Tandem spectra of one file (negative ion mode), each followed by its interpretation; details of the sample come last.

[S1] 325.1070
51.0450 = 23, 60.0546 = 27, 78.9593 = 39, 79.9575 = 803, 80.9653 = 247 HO3S-, 106.9809 = 280 C2H3O3S-,
114.0563 = 53 C5H8NO2-, 124.0074 = 737 C2H6NO3S- taurine, 178.0179 = 49 C5H8NO4S- (piece *CCC(=O)NCCS(=O)(=O)O), 195.0445 = 360 C5H11N2O4S- (piece *NCCC(=O)NCCS(=O)(=O)O), 223.0393 = 111 C6H11N2O5S- (piece *C(=O)NCCC(=O)NCCS(=O)(=O)O), 255.8911 = 37,
325.1079 = 999 C11H21N2O7S- precursor
Annotation: [M-H]- of C11H22N2O7S, probably CC(C)(CO)C(O)C(=O)NCCC(=O)NCCS(=O)(=O)O. Class: Carboxylic acids and derivatives. It comes off at 2.0 min. CE 60.
Chance of each structure for C11H22N2O7S [M-H]-: CC(C)(CO)C(O)C(=O)NCCC(=O)NCCS(=O)(=O)O: 0.74; other: 0.26

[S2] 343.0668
59.0139 = 48 C2H3O2-, 71.0139 = 20, 85.0296 = 297 C4H5O2-, 87.0088 = 56 C3H3O3-, 93.0346 = 106 C6H5O-, 109.0297 = 20,
111.0451 = 23, 119.0502 = 32, 127.0403 = 49 C6H7O3-, 191.0564 = 999 C7H11O6-
Annotation: Likely Theogallin, O=C(OC1CC(O)(C(=O)O)CC(O)C1O)c1cc(O)c(O)c(O)c1 or a close isomer (C14H16O10, [M-H]-). Class: Organooxygen compounds. It comes off at 1.7 min. CE 60.
Chance of each structure for C14H16O10 [M-H]-: O=C(OC1(C(=O)O)CC(O)C(O)C(O)C1)c1cc(O)c(O)c(O)c1: 0.16; Theogallin, O=C(OC1CC(O)(C(=O)O)CC(O)C1O)c1cc(O)c(O)c(O)c1: 0.15; other: 0.69

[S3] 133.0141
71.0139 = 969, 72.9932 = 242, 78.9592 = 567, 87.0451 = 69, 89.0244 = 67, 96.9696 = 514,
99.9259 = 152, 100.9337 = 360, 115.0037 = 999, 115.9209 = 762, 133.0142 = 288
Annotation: Ion formula C4H5O5-; adduct and structure open. It comes off at 1.7 min. CE 60.

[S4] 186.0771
64.9414 = 44, 69.0744 = 42, 80.9758 = 45, 84.0455 = 291 C4H6NO-, 142.0878 = 116 C7H12NO2- (CO2 lost), 181.9903 = 60,
186.0772 = 999 C8H12NO4- precursor
Annotation: C8H12NO4-; most likely C8H13NO4 as [M-H]-. No structure assigned. It comes off at 1.5 min. CE 60.

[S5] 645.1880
59.0139 = 814 C2H3O2-, 68.9987 = 129 C3HO2-, 71.0139 = 999 C3H3O2-, 73.0296 = 219 C3H5O2-, 78.9591 = 262, 83.0139 = 172 C4H3O2-,
85.0295 = 572 C4H5O2-, 95.0140 = 132 C5H3O2-, 96.9696 = 199, 97.0103 = 121, 113.0250 = 639 C5H5O3-, 155.0340 = 129,
234.0214 = 139, 246.9426 = 141, 276.9280 = 156, 300.9895 = 140 C3H9O16-, 301.7778 = 160, 475.4554 = 151,
585.1726 = 313, 645.1897 = 321 C24H37O20- precursor
Annotation: C24H37O20-; most likely C24H38O20 as [M-H]-. No structure assigned. It comes off at 2.0 min. CE 60.

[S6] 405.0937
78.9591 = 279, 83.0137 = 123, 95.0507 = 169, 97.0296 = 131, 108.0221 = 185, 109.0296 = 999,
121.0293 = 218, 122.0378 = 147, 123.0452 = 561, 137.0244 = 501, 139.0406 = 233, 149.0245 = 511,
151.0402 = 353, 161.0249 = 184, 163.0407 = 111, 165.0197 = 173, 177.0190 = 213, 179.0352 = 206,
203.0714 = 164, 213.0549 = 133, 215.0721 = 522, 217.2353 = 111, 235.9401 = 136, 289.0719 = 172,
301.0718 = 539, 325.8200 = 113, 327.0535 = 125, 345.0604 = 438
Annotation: Small ions: 139.0406 C7H7O3-, 123.0452 C7H7O2-, 121.0293 C7H5O2-, 109.0296 C6H5O2-, 97.0296 C5H5O2-, 95.0507 C6H7O-, 83.0137 C4H3O2-. It comes off at 1.9 min. CE 60.

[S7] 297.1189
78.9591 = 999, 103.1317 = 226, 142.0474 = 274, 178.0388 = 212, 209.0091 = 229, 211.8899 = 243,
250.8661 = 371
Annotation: Best ion formula, uncertain: C11H21O9-. This ion alone may not settle the call. Much of the strong signal is not assigned to this ion. It comes off at 2.0 min. CE 60.

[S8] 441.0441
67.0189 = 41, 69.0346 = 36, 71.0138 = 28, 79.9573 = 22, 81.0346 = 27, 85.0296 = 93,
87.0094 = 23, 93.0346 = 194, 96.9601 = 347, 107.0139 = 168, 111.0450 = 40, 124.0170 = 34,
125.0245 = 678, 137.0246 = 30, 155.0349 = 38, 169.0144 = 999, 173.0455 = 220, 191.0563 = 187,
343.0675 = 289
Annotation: Precursor loses H3PO4 to 343.0675. Small ions: 173.0455 C7H9O5-, 125.0245 C6H5O3-, 93.0346 C6H5O-, 85.0296 C4H5O2-. Commonly read as 93.0346 (phenolate), though other structures fit. It comes off at 2.2 min. CE 60.

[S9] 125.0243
55.9098 = 14, 69.0347 = 107 C4H5O- (C2O2 lost), 73.0479 = 16, 78.9592 = 140, 79.0191 = 31 C5H3O- (CH2O2 lost), 81.0347 = 88 C5H5O- (CO2 lost),
83.0138 = 17 C4H3O2- (C2H2O lost), 97.0296 = 75 C5H5O2- (CO lost), 107.0136 = 20, 125.0245 = 999 C6H5O3- precursor
Annotation: Ion formula C6H5O3-; adduct and structure open. Class: Phenols. It comes off at 1.7 min. CE 60.

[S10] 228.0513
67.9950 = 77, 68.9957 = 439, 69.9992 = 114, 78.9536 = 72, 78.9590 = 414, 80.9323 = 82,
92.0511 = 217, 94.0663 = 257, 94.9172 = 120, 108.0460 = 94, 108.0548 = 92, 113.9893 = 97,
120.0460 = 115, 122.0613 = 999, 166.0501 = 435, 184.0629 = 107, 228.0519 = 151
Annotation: Precursor loses CO2 to 184.0629. Small ions: 122.0613 C7H8NO-, 108.0460 C6H6NO-, 94.0663 C6H8N-, 92.0511 C6H6N-. It comes off at 2.4 min. CE 60.

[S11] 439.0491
68.9958 = 577 CF3-, 69.0346 = 97 C4H5O-, 78.0110 = 70, 78.9591 = 86, 91.9952 = 61, 93.0348 = 200 C6H5O-,
107.0139 = 138, 109.8615 = 67, 112.9857 = 123 C2F3O2-, 124.0169 = 270, 125.0245 = 567 C6H5O3-, 137.0240 = 94 C7H5O3-,
149.8266 = 68, 155.0351 = 81 C7H7O4-, 168.0069 = 122, 169.0144 = 999 C7H5O5-, 253.8528 = 71, 289.1580 = 82,
289.8630 = 72, 319.7043 = 89, 345.4059 = 70, 349.2617 = 82
Annotation: Best ion formula, uncertain: C16H14F3O11-. It comes off at 2.9 min. CE 60.

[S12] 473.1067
78.9591 = 999 O3P-, 96.8690 = 22, 96.9697 = 693 H2O4P-, 172.2025 = 28, 464.7053 = 25
Annotation: Best ion formula, uncertain: C16H26O14P-. It comes off at 1.8 min. CE 60.

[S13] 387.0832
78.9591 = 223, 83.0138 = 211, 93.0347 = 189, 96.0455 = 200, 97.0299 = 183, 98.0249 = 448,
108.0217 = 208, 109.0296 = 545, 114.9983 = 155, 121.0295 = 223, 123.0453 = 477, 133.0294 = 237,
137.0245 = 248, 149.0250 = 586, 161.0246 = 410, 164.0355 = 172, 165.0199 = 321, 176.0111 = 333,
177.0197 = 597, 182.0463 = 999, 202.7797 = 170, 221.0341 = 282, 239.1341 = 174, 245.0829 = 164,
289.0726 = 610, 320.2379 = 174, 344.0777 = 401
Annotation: Precursor loses HNCO to 344.0777. Tentative formulas, best first: C18H15N2O8-, score 0.90. The first would be C18H16N2O8 as [M-H]-. Under C18H15N2O8-: assigned ions: 344.0777 C17H14NO7-, 289.0726 C15H13O6-, 245.0829 C14H13O4-, 182.0463 C8H8NO4-, 177.0197 C9H5O4-, 165.0199 C8H5O4-, 164.0355 C8H6NO3-, 161.0246 C9H5O3-, 149.0250 C8H5O3-, 137.0245 C7H5O3-, 133.0294 C8H5O2-, 123.0453 C7H7O2-, 121.0295 C7H5O2-, 109.0296 C6H5O2-, 98.0249 C4H4NO2-, 97.0299 C5H5O2-, 96.0455 C5H6NO-, 93.0347 C6H5O-, 83.0138 C4H3O2-. It comes off at 2.1 min. CE 60.

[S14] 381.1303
59.0137 = 141 C2H3O2-, 103.9654 = 158, 132.0456 = 138 C8H6NO-, 143.1794 = 143, 144.0456 = 234 C9H6NO-, 150.8158 = 128,
154.0670 = 147 C11H8N-, 155.0625 = 198 C10H7N2-, 156.0698 = 159 C10H8N2-•, 160.0407 = 139 C9H6NO2-, 167.0614 = 555 C11H7N2-, 173.0722 = 189 C10H9N2O-,
176.0704 = 160, 181.0771 = 883 C12H9N2-, 199.0877 = 566 C12H11N2O-, 226.0510 = 216, 243.0780 = 450 C13H11N2O3-, 261.0887 = 999 C13H13N2O4-
Annotation: C17H21N2O8-; most likely C17H22N2O8 as [M-H]-. No structure assigned. It comes off at 2.0 min. CE 60.
Chance of each structure for C17H22N2O8 [M-H]-: NC(Cc1c(C2(O)OC(CO)C(O)C(O)C2O)[nH]c2ccccc12)C(=O)O: 0.10; other: 0.90

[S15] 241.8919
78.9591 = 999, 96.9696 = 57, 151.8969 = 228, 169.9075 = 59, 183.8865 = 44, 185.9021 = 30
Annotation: Reads as inorganic or metal-containing ion. It comes off at 2.7 min. CE 60.

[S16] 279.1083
51.8974 = 54, 56.9312 = 49, 59.0139 = 999 C2H3O2-, 66.9723 = 58, 71.0139 = 425 C3H3O2-, 71.0170 = 62,
74.9270 = 60, 78.9592 = 773, 85.0297 = 76 C4H5O2-, 89.0246 = 362 C3H5O3-, 89.0664 = 63, 101.0245 = 119 C4H5O3-,
113.0245 = 184 C5H5O3-, 119.0350 = 139 C4H7O4-, 169.9750 = 70, 176.9083 = 102, 214.8847 = 138, 216.8996 = 87,
242.8798 = 82, 260.8913 = 88
Annotation: C11H19O8-; most likely C11H20O8 as [M-H]-. No structure assigned. A better scan would help confirm this. It comes off at 3.0 min. CE 60.

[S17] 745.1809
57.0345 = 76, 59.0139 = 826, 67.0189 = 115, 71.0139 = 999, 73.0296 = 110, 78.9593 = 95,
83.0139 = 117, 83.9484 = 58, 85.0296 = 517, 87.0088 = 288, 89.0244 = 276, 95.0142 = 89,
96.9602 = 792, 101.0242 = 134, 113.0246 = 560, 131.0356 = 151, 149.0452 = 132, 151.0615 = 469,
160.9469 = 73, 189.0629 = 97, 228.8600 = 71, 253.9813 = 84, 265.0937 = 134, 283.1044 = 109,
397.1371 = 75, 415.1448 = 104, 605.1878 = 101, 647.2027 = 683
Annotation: Small ions: 151.0615 C5H11O5-, 131.0356 C5H7O4-, 113.0246 C5H5O3-, 101.0242 C4H5O3-, 95.0142 C5H3O2-, 89.0244 C3H5O3-, 87.0088 C3H3O3-, 85.0296 C4H5O2-, 83.0139 C4H3O2-, 73.0296 C3H5O2-, 71.0139 C3H3O2-, 67.0189 C4H3O-, 59.0139 C2H3O2-, 57.0345 C3H5O-. Commonly read as 113.0246 (hexuronic acid or hexose fragment), 89.0244 (lactate), though other structures fit. It comes off at 1.7 min. CE 60.

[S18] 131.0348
51.9235 = 28, 57.0345 = 38, 68.9957 = 120, 85.0296 = 40, 87.0452 = 999 C4H7O2- (CO2 lost), 90.9060 = 34,
99.9262 = 49, 100.9338 = 269, 115.9210 = 85, 131.0352 = 293 C5H7O4- precursor
Annotation: [M-H]- of C5H8O4; a weak lead is Glutaric acid, O=C(O)CCCC(=O)O or something close to it. Class: Fatty Acyls. It comes off at 2.5 min. CE 60.
Chance of each structure for C5H8O4 [M-H]-: Glutaric acid, O=C(O)CCCC(=O)O: 0.46; other: 0.54

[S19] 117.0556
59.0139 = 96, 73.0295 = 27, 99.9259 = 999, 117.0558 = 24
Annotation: Ion formula C5H9O3-; adduct and structure open. A better scan would help confirm this. The spectrum may be mixed. It comes off at 2.1 min. CE 60.

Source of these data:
Organism: Quercus ilex
MS platform: Thermo Q Exactive Orbitrap
Study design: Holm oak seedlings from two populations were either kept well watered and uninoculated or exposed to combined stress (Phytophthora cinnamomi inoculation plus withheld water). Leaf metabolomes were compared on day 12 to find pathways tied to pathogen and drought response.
Treatment: control (watered, not inoculated)
Material: leaf
Method: negative mode
Time: day 12
Sample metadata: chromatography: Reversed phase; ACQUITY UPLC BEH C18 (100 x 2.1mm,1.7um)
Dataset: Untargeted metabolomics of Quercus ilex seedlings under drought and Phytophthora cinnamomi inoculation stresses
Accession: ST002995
